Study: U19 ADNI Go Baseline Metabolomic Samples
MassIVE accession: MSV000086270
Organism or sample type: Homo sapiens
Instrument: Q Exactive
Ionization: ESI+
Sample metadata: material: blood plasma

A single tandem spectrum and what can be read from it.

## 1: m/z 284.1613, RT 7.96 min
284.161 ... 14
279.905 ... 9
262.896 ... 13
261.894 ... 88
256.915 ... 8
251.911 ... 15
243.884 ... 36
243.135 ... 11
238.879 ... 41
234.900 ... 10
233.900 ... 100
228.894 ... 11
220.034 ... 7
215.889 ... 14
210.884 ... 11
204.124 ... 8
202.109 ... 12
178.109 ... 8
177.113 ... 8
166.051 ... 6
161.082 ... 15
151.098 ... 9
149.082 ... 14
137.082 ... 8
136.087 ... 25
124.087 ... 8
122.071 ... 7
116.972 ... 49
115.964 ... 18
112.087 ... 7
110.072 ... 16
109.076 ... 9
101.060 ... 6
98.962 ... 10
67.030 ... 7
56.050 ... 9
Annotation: Low-mass fragments fit 161.082 C8H9N4+, 151.098 C7H11N4+, 149.082 C7H9N4+, 137.082 C6H9N4+, 136.087 C7H10N3+, 124.087 C6H10N3+, 122.071 C6H8N3+, 112.087 C5H10N3+, 110.072 C5H8N3+, 109.076 C6H9N2+, 101.060 C5H9O2+. Often a marker: 110.072 (histidine immonium); isomers are possible. No confident formula. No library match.
